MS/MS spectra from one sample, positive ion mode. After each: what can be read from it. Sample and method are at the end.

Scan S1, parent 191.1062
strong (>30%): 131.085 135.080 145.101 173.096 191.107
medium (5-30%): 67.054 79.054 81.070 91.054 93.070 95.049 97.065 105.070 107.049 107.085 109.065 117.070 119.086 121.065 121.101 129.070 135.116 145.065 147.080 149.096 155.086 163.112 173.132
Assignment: Likely CCC=Cc1oc(O)c2c1CCC=C2 (C12H14O2, [M+H]+). Eluted at 4.1 min.
Possible structures for C12H14O2 [M+H]+ (probability): CCC=Cc1oc(O)c2c1CCC=C2 (0.71); none of these (0.29)
Peak formulas, by exact mass: m/z 67.054 C5H7+; m/z 79.054 C6H7+; m/z 81.070 C6H9+; m/z 91.054 C7H7+; m/z 93.070 C7H9+ loss of C5H6O2; m/z 95.049 C6H7O+ loss of C6H8O; m/z 97.065 C6H9O+ loss of C6H6O; m/z 105.070 C8H9+ loss of C4H6O2; m/z 107.049 C7H7O+ loss of C5H8O; m/z 107.085 C8H11+ loss of C4H4O2; m/z 109.065 C7H9O+ loss of C5H6O; m/z 117.070 C9H9+ loss of C3H6O2; m/z 119.086 C9H11+ loss of C3H4O2; m/z 121.065 C8H9O+ loss of C4H6O; m/z 121.101 C9H13+ loss of C3H2O2; m/z 129.070 C10H9+ loss of C2H6O2; m/z 131.085 C10H11+ loss of C2H4O2; m/z 135.080 C9H11O+ loss of C3H4O; m/z 135.116 C10H15+ loss of C2O2; m/z 145.065 C10H9O+ loss of C2H6O; m/z 145.101 C11H13+ loss of CH2O2; m/z 147.080 C10H11O+ loss of C2H4O; m/z 149.096 C10H13O+ loss of C2H2O; m/z 155.086 C12H11+ loss of 2 H2O; m/z 163.112 C11H15O+ loss of CO; m/z 173.096 C12H13O+ loss of H2O; m/z 191.107 C12H15O2+ precursor

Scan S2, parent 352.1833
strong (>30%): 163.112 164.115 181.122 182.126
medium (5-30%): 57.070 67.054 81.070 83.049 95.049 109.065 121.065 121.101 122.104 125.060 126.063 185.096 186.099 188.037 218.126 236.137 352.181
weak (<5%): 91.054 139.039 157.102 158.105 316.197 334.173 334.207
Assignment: Ion formula probably C19H27O6+. The selected precursor is its M+1 isotope peak. Eluted at 4.1 min.

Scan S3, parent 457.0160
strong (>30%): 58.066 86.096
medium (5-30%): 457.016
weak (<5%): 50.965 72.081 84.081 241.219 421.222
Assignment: Fragments with one fitting formula: 86.096 C5H12N+, 58.066 C3H8N+. Often a marker: 86.096 (leucine or isoleucine immonium); isomers are possible. Ranked ion formulas (unconfirmed): C11H15N4O12P2+ (81% of fragment height); C20H13N2O7S2+ (81% of fragment height). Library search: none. Eluted at 3.8 min.

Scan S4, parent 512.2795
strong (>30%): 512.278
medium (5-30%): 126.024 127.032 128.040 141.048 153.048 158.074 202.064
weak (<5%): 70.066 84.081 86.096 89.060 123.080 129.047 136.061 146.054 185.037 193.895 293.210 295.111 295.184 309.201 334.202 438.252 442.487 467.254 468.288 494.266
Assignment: Losses from the precursor: CO2 to 468.288. Fragments with one fitting formula: 136.061 C5H6N5+, 89.060 C4H9O2+, 86.096 C5H12N+, 84.081 C5H10N+, 70.066 C4H8N+. No confident formula. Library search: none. Eluted at 4.0 min.

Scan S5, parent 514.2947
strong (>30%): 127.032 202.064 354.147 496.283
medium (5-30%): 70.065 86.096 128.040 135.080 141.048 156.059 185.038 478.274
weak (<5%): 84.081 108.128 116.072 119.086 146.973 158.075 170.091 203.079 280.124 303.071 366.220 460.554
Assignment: Losses from the precursor: 2 H2O to 478.274. Fragments with one fitting formula: 135.080 C9H11O+, 86.096 C5H12N+, 70.065 C4H8N+. Ranked ion formulas (unconfirmed): C25H44N3O6S+ (90% of fragment height). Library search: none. Eluted at 3.9 min.

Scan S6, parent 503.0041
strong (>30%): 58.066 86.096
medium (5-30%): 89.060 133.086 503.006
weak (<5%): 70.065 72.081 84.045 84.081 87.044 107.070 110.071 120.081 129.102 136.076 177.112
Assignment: Fragments with one fitting formula: 133.086 C6H13O3+, 89.060 C4H9O2+, 86.096 C5H12N+, 58.066 C3H8N+. Often a marker: 89.060 (polyethylene glycol unit), 86.096 (leucine or isoleucine immonium); isomers are possible. Ranked ion formulas (unconfirmed): C12H17N4O12P2S+ (100% of fragment height). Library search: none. Eluted at 3.3 min.

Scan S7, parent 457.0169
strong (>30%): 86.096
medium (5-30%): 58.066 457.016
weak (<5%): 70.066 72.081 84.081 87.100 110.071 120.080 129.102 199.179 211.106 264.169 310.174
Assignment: Fragments with one fitting formula: 86.096 C5H12N+, 58.066 C3H8N+. Often a marker: 86.096 (leucine or isoleucine immonium); isomers are possible. No confident formula. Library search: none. Eluted at 3.3 min.

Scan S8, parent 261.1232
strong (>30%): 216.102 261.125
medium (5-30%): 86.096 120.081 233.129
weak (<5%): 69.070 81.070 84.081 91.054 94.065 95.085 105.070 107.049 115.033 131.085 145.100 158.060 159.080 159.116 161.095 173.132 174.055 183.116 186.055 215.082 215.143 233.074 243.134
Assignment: Tentatively cyclo(tyrosyl-prolyl), O=C1NC(Cc2ccc(O)cc2)C(=O)N2CCCC12 or a related isomer (C14H16N2O3, [M+H]+). Eluted at 3.3 min.
Possible structures for C14H16N2O3 [M+H]+ (probability): cyclo(tyrosyl-prolyl), O=C1NC(Cc2ccc(O)cc2)C(=O)N2CCCC12 (0.66); cyclo(-L-Phe-D-6-Hyp), O=C1C(Cc2ccccc2)N=C(O)C2(O)CCCN12 (0.14); cyclo(Phe-4-Hyp), O=C1C(Cc2ccccc2)N=C(O)C2CC(O)CN12 (0.04); 8-(4-hydroxyphenyl)-6,9-diazaspiro[4.5]decane-7,10-dione, O=C1NC2(CCCC2)C(=O)NC1c1ccc(O)cc1 (0.03); none of these (0.13)
Peak formulas, by exact mass: m/z 86.096 C5H12N+; m/z 107.049 C7H7O+; m/z 120.081 C8H10N+; m/z 216.102 C13H14NO2+ loss of CH3NO; m/z 233.129 C13H17N2O2+ loss of CO; m/z 261.125 C14H17N2O3+ precursor

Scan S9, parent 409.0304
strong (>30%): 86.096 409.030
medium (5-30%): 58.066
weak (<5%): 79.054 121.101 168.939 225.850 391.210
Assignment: Fragments with one fitting formula: 86.096 C5H12N+, 58.066 C3H8N+. Often a marker: 86.096 (leucine or isoleucine immonium); isomers are possible. Ranked ion formulas (unconfirmed): C20H13N2O4S2+ (84% of fragment height); C18H19BrClN2O2+ (84% of fragment height). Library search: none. Eluted at 4.0 min.

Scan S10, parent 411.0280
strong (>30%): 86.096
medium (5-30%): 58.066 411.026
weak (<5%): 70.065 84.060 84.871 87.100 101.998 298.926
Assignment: Fragments with one fitting formula: 86.096 C5H12N+, 58.066 C3H8N+. Often a marker: 86.096 (leucine or isoleucine immonium); isomers are possible. Ranked ion formulas (unconfirmed): C10H16KN2O13+ (79% of fragment height). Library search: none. Eluted at 3.8 min.

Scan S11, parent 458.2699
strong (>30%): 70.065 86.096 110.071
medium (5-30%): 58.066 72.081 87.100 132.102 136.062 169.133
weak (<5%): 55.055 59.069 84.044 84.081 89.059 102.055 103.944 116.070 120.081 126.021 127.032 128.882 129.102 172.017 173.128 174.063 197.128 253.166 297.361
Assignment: Fragments with one fitting formula: 169.133 C9H17N2O+, 136.062 C5H6N5+, 132.102 C6H14NO2+, 110.071 C5H8N3+, 86.096 C5H12N+, 72.081 C4H10N+, 70.065 C4H8N+, 58.066 C3H8N+. Often a marker: 110.071 (histidine immonium), 86.096 (leucine or isoleucine immonium), 70.065 (proline immonium); isomers are possible. No confident formula. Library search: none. Eluted at 3.3 min.

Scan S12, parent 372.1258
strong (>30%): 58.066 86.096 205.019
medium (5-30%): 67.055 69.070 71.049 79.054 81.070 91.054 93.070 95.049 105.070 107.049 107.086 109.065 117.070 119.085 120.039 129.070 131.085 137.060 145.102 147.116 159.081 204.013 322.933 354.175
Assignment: Ranked ion formulas (unconfirmed): C20H22NO4S+ (79% of fragment height); C14H23NNaO9+ (79% of fragment height). Top candidate: [M+H]+ of C20H21NO4S. Under C20H22NO4S+: fragment formulas: 159.081 C11H11O+, 147.116 C11H15+, 137.060 C8H9O2+, 131.085 C10H11+, 129.070 C10H9+, 119.085 C9H11+, 117.070 C9H9+, 109.065 C7H9O+, 107.086 C8H11+, 107.049 C7H7O+, 105.070 C8H9+, 95.049 C6H7O+, 93.070 C7H9+, 91.054 C7H7+, 86.096 C5H12N+, 81.070 C6H9+, 79.054 C6H7+, 71.049 C4H7O+, 69.070 C5H9+, 67.055 C5H7+, 58.066 C3H8N+. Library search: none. Eluted at 4.2 min.

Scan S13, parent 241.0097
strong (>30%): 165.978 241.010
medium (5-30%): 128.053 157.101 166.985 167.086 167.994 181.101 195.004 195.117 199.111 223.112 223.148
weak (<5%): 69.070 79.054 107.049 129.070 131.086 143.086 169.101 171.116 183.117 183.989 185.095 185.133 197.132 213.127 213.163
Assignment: C9H9N2O2S2+; most likely C9H8N2O2S2 as [M+H]+. No structure assigned. Eluted at 4.1 min.
Peak formulas, by exact mass: m/z 165.978 C7H4NS2+ loss of C2H5NO2; m/z 167.994 C7H6NS2+ loss of C2H3NO2; m/z 195.004 C8H7N2S2+ loss of CH2O2; m/z 241.010 C9H9N2O2S2+ precursor

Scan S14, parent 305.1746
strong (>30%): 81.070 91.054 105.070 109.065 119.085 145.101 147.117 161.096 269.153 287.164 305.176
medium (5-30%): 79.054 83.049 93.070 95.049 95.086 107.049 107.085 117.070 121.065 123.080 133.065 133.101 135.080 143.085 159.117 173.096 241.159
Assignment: Losses from the precursor: H2O to 287.164, 2 H2O to 269.153, CH2O2 + H2O to 241.159, C6H10O4 to 159.117. Fragments with one fitting formula: 159.117 C12H15+, 147.117 C11H15+, 145.101 C11H13+, 143.085 C11H11+, 135.080 C9H11O+, 133.101 C10H13+, 123.080 C8H11O+, 121.065 C8H9O+, 119.085 C9H11+, 117.070 C9H9+, 109.065 C7H9O+, 107.085 C8H11+, 107.049 C7H7O+, 105.070 C8H9+, 95.086 C7H11+, 95.049 C6H7O+, 93.070 C7H9+, 91.054 C7H7+, 83.049 C5H7O+, 81.070 C6H9+, 79.054 C6H7+. Often a marker: 91.054 (benzyl or tropylium); isomers are possible. No confident formula. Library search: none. Eluted at 3.3 min.

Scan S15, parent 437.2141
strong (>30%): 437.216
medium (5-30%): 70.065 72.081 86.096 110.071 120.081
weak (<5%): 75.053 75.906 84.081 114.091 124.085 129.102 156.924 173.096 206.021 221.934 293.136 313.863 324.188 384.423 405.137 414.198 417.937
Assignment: Fragments with one fitting formula: 129.102 C6H13N2O+, 120.081 C8H10N+, 114.091 C6H12NO+, 110.071 C5H8N3+, 86.096 C5H12N+, 84.081 C5H10N+, 72.081 C4H10N+, 70.065 C4H8N+. Often a marker: 120.081 (phenylalanine immonium), 110.071 (histidine immonium), 86.096 (leucine or isoleucine immonium); isomers are possible. No confident formula. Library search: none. Eluted at 3.3 min.

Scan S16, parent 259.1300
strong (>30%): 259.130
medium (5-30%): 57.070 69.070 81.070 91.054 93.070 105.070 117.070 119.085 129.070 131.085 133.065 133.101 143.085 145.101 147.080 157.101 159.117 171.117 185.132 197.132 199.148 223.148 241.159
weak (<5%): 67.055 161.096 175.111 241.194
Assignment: C14H20NaO3+; most likely C14H20O3 as [M+Na]+. No structure assigned. Eluted at 4.7 min.
Peak formulas, by exact mass: m/z 57.070 C4H9+; m/z 67.055 C5H7+; m/z 69.070 C5H9+; m/z 81.070 C6H9+; m/z 91.054 C7H7+; m/z 93.070 C7H9+; m/z 105.070 C8H9+; m/z 117.070 C9H9+; m/z 119.085 C9H11+; m/z 129.070 C10H9+; m/z 131.085 C10H11+; m/z 133.065 C9H9O+; m/z 133.101 C10H13+; m/z 143.085 C11H11+; m/z 145.101 C11H13+; m/z 147.080 C10H11O+; m/z 157.101 C12H13+; m/z 159.117 C12H15+; m/z 161.096 C11H13O+ loss of C3H7NaO2; m/z 171.117 C13H15+ loss of CH5NaO3; m/z 175.111 C12H15O+ loss of C2H5NaO2; m/z 185.132 C14H17+ loss of H3NaO3; m/z 259.130 C14H20NaO3+ precursor

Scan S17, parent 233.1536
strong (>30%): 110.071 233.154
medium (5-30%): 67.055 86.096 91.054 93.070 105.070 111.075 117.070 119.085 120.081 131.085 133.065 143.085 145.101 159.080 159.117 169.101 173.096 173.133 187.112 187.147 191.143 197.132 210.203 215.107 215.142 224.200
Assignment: Losses from the precursor: H2O to 215.142, 2 H2O to 197.132, C2H6O to 187.112, C2H4O2 to 173.133. Fragments with one fitting formula: 173.133 C13H17+, 145.101 C11H13+, 143.085 C11H11+, 131.085 C10H11+, 119.085 C9H11+, 117.070 C9H9+, 105.070 C8H9+, 93.070 C7H9+, 91.054 C7H7+, 86.096 C5H12N+, 67.055 C5H7+. Often a marker: 91.054 (benzyl or tropylium), 86.096 (leucine or isoleucine immonium); isomers are possible. No confident formula. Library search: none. Eluted at 3.5 min.

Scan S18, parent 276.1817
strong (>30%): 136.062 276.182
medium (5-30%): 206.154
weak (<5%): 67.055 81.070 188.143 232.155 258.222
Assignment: Ion formula probably C14H22N5O+. Likely class: Imidazopyrimidines. Eluted at 3.6 min.
Possible structures for C14H21N5O [M+H]+ (probability): 3-(6-aminopurin-9-yl)non-5-en-2-ol, CCCC=CCC(C(C)O)n1cnc2c(N)ncnc21 (0.17); none of these (0.83)
Peak formulas, by exact mass: m/z 136.062 C5H6N5+; m/z 276.182 C14H22N5O+ precursor

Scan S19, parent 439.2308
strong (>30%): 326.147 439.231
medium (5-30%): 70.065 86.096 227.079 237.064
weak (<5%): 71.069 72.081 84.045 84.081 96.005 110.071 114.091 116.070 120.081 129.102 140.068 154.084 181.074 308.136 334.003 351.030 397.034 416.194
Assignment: Tentatively CC(C)CC(NC(=O)C(N)C(C)C)C(=O)NC(Cc1c[nH]c2ccccc12)C(=O)O or a related isomer (C22H32N4O4, [M+Na]+). Another ion of the same compound would help confirm this. Eluted at 3.3 min.
Peak formulas, by exact mass: m/z 70.065 C4H8N+; m/z 72.081 C4H10N+; m/z 84.081 C5H10N+; m/z 86.096 C5H12N+; m/z 110.071 C5H8N3+; m/z 114.091 C6H12NO+; m/z 120.081 C8H10N+; m/z 129.102 C6H13N2O+; m/z 140.068 C5H11NNaO2+; m/z 154.084 C6H13NNaO2+; m/z 181.074 C10H10N2Na+; m/z 227.079 C11H12N2NaO2+; m/z 237.064 C12H10N2NaO2+; m/z 308.136 C16H19N3NaO2+; m/z 326.147 C16H21N3NaO3+; m/z 439.231 C22H32N4NaO4+ precursor

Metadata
Source given for the study: environmental samples
Instrument: Q Exactive
Method: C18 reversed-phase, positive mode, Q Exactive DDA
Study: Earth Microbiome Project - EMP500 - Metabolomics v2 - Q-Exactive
